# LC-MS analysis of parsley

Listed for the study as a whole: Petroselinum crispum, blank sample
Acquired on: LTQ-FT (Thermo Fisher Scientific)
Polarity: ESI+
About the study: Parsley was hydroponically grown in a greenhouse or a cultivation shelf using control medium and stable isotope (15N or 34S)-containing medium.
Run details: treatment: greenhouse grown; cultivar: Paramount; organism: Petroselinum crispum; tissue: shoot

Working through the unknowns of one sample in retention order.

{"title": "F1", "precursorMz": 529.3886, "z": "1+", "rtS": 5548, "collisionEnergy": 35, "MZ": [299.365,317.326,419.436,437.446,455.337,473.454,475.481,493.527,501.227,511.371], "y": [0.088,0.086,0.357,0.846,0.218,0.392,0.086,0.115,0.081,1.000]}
Best ion formula, uncertain: C33H53O5+. Much of the strong signal is not assigned to this ion.

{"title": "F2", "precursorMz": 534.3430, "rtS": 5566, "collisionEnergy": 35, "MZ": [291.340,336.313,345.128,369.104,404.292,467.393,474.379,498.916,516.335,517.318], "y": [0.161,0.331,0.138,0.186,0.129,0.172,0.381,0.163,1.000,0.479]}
Neutral losses: NH3 to 517.318. Best ion formula, uncertain: C30H48NO7+.

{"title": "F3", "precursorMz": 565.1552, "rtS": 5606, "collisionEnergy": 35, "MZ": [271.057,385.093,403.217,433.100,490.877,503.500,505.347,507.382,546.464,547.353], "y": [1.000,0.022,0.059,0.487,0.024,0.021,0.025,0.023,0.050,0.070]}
Best ion formula, uncertain: C26H29O14+.

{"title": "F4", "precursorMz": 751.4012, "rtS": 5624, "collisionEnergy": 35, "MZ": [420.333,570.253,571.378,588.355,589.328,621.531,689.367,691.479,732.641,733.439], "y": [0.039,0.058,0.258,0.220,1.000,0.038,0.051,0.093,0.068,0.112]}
Ranked ion formulas (unconfirmed): C38H59N2O13+ (score 0.11, explains 62%). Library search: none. The spectrum may be mixed.

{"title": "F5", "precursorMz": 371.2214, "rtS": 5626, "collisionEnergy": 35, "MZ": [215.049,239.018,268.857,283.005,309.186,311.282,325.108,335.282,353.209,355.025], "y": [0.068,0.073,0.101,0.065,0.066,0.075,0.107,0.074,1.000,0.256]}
Best ion formula, uncertain: C23H31O4+.

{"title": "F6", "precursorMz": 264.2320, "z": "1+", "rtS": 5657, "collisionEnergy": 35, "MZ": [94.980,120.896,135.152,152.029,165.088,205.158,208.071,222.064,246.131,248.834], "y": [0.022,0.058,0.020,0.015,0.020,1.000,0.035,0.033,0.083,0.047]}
Neutral losses: C3H9N to 205.158. Best ion formula, uncertain: C17H30NO+.

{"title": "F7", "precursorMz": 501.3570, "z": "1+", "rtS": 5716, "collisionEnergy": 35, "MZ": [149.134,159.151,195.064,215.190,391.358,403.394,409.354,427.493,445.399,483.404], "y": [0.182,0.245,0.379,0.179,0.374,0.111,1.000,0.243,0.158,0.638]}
Best ion formula, uncertain: C31H49O5+. Much of the strong signal is not assigned to this ion.

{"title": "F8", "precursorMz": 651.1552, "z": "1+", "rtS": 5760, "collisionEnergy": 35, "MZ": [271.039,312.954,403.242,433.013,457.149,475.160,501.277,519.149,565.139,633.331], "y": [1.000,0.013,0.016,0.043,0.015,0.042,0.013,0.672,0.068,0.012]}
Ranked ion formulas (unconfirmed): C21H37N2O17P2+ (score 0.31, explains 90%). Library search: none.

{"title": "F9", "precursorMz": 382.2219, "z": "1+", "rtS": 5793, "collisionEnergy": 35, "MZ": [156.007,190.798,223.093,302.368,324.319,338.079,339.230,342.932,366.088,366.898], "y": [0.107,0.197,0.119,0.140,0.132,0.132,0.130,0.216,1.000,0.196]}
Best ion formula, uncertain: C20H32NO6+. A better scan would help confirm this. Much of the strong signal is not assigned to this ion.

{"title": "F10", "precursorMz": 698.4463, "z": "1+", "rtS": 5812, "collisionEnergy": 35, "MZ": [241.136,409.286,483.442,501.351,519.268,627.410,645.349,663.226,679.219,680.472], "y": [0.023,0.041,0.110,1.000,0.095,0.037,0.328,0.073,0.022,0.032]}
Best ion formula, uncertain: C37H64NO11+.

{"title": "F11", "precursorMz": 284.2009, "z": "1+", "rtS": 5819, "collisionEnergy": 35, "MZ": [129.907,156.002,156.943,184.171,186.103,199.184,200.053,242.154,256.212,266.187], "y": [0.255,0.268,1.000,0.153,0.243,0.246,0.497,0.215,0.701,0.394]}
Neutral losses: C3H6 to 242.154. Best ion formula, uncertain: C19H26NO+. Much of the strong signal is not assigned to this ion.

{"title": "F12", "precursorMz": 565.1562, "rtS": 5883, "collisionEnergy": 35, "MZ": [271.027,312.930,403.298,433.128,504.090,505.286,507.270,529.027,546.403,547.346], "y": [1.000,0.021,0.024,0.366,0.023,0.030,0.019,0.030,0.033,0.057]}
Best ion formula, uncertain: C26H29O14+. A better scan would help confirm this. Much of the strong signal is not assigned to this ion. The spectrum may be mixed.

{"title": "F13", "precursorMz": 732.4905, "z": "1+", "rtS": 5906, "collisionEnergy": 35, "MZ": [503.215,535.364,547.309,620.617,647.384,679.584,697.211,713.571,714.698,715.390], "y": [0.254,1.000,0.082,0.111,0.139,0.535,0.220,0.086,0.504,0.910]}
Best ion formula, uncertain: C39H66N5O8+. Much of the strong signal is not assigned to this ion.

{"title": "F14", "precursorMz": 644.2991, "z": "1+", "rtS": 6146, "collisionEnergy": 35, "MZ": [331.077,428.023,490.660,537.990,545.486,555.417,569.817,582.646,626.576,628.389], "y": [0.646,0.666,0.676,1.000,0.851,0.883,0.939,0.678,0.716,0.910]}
Best ion formula, uncertain: C33H46N3O8S+. Much of the strong signal is not assigned to this ion.

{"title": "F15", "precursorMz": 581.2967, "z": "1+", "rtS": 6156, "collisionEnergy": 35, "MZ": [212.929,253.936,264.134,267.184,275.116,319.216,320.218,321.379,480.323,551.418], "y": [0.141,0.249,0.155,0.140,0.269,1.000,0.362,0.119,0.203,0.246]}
Ranked ion formulas (unconfirmed): C25H50N4O5PS2+ (score 0.14, explains 67%). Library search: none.

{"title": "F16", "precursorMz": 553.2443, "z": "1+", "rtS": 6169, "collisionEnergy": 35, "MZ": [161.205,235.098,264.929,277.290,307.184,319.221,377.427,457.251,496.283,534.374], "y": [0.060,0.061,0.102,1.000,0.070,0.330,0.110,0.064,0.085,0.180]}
Ranked ion formulas (unconfirmed): C26H42N4O3PS2+ (score 0.19, explains 54%). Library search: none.

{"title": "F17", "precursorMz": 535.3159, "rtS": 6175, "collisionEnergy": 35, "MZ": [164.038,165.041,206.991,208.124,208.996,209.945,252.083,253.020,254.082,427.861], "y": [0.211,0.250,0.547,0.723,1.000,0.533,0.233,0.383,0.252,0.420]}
Ranked ion formulas (unconfirmed): C24H47N4O7S+ (score 0.44, explains 74%). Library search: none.

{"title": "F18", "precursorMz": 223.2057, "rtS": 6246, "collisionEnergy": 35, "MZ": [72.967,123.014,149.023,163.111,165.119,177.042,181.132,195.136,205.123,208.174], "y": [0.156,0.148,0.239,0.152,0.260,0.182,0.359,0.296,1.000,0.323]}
Best ion formula, uncertain: C15H27O+. A better scan would help confirm this. Much of the strong signal is not assigned to this ion.

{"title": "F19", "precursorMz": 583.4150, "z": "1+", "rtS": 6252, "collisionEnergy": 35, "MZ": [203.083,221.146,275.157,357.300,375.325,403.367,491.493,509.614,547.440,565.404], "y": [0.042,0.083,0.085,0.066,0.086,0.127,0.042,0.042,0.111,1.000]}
Neutral losses: H2O to 565.404, HCl to 547.440. Formula: undetermined. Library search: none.

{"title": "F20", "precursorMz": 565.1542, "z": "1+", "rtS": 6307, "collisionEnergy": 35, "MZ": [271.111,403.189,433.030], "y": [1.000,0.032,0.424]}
Best ion formula, uncertain: C26H29O14+. A better scan would help confirm this.

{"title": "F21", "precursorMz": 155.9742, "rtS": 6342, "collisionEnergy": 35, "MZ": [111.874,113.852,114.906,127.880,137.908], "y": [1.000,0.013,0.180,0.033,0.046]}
Reads as inorganic or metal-containing ion.

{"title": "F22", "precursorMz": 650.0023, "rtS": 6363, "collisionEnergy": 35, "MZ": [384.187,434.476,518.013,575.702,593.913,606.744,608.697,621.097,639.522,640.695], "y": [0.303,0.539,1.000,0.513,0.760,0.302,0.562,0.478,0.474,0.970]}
Reads as inorganic or metal-containing ion.

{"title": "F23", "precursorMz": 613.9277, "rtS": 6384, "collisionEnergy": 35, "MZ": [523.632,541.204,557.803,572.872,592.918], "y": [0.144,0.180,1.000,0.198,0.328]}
Reads as inorganic or metal-containing ion.
